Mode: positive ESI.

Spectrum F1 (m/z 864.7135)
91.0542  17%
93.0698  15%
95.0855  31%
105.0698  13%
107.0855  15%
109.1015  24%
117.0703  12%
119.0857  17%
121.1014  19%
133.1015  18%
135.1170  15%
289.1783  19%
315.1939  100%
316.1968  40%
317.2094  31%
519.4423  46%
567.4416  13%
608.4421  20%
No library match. Formula: undetermined. Small ions: 133.1015 C10H13+, 121.1014 C9H13+, 119.0857 C9H11+, 109.1015 C8H13+, 95.0855 C7H11+. Eluted at 25.8 min.

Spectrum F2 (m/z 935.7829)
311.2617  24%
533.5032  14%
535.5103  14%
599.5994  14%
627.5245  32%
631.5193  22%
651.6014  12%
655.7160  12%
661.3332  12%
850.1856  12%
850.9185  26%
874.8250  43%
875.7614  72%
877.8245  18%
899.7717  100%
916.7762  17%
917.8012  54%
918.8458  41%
Ion formula probably C59H103N2O6+. Another ion of the same compound would help confirm this. Eluted at 26.5 min.

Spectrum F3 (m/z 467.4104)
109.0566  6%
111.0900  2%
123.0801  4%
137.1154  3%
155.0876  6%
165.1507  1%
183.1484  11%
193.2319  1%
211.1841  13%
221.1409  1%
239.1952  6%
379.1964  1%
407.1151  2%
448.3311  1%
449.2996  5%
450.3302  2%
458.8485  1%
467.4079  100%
Ion formula probably C29H55O4+. A better scan would help confirm this. Eluted at 25.2 min.

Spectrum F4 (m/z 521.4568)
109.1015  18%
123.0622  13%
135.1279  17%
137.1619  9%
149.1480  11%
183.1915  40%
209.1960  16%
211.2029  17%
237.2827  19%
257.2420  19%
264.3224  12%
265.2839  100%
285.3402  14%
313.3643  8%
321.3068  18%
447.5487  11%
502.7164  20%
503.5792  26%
Ion formula C33H61O4+; adduct and structure open. A better scan would help confirm this. Eluted at 26.6 min.

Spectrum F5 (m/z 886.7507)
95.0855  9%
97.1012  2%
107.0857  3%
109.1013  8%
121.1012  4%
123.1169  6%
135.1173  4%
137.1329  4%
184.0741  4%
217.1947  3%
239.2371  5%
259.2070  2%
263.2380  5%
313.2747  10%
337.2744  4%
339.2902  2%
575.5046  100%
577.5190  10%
Ion C55H100NO7+, likely [M+NH4]+ of C55H96O7; structure open. Confidence 0.89. Eluted at 26.4 min.

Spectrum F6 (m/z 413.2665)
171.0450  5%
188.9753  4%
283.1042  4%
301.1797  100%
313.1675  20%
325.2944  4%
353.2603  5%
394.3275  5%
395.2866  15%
Ion formula probably C24H38NaO4+. Likely class: Benzene and substituted derivatives. A better scan would help confirm this. Confidence 0.73. Eluted at 25.4 min.
Candidates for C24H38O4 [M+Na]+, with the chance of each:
- Dioctyl Phthalate, CCCCCCCCOC(=O)c1ccccc1C(=O)OCCCCCCCC 30%
- something else 70%

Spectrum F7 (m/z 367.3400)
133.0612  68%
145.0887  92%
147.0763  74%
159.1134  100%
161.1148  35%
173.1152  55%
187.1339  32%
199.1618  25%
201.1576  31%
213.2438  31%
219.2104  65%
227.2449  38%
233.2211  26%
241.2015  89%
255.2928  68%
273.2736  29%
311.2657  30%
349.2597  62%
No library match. Formula: undetermined. Small ions: 159.1134 C7H15N2O2+, 147.0763 C5H11N2O3+. Eluted at 25.5 min.

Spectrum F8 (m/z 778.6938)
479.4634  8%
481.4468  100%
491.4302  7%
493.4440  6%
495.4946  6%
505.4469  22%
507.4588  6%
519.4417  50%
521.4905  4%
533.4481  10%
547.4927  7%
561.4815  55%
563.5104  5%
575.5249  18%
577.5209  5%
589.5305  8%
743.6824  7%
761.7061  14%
Ion formula probably C48H92NO6+. Eluted at 26.4 min.

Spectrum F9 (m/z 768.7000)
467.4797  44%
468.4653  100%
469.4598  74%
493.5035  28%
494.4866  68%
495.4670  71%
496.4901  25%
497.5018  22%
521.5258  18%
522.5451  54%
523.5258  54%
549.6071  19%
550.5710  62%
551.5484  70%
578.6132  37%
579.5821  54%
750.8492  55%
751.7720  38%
Ion formula probably C47H92NO6+. What was isolated is the M+2 isotope of that ion. Eluted at 26.6 min.

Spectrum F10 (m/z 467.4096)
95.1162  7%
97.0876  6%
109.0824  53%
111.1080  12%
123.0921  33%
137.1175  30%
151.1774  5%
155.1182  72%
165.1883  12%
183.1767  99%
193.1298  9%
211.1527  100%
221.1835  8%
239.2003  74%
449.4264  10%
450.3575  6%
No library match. Formula: undetermined. Small ions: 155.1182 C8H15N2O+, 123.0921 C7H11N2+. Eluted at 26.6 min.

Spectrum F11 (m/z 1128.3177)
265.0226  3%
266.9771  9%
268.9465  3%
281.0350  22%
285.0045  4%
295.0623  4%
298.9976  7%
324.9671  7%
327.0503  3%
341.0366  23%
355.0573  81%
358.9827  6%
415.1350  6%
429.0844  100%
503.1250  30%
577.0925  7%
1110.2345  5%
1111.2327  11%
Likely siloxane background ion. A better scan would help confirm this. Confidence 0.93. Eluted at 25.5 min.

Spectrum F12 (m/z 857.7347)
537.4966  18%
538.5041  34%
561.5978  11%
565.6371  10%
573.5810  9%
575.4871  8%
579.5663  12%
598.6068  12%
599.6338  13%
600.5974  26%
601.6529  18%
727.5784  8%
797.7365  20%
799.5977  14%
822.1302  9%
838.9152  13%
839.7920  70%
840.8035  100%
Ion formula probably C53H97N2O6+. Another ion of the same compound would help confirm this. Eluted at 26.2 min.

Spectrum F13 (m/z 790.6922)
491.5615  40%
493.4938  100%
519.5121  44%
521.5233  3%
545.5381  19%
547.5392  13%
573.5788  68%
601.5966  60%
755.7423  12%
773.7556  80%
Ion formula C49H92NO6+; adduct and structure open. A better scan would help confirm this. Eluted at 26.1 min.

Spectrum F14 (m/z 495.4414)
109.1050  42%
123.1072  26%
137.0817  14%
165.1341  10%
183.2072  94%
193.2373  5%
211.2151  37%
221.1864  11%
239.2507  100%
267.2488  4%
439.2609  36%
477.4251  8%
Ion formula C31H59O4+; adduct and structure open. A better scan would help confirm this. Eluted at 25.9 min.

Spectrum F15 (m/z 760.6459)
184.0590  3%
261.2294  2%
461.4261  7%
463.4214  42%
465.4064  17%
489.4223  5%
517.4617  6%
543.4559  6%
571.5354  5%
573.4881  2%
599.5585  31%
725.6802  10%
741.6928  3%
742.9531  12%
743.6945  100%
Ion formula C47H86NO6+; adduct and structure open. A better scan would help confirm this. Much of the strong signal is not assigned to this ion. Eluted at 24.9 min.

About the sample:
Sample origin: Homo sapiens
MS platform: LTQ Velos ETD
Run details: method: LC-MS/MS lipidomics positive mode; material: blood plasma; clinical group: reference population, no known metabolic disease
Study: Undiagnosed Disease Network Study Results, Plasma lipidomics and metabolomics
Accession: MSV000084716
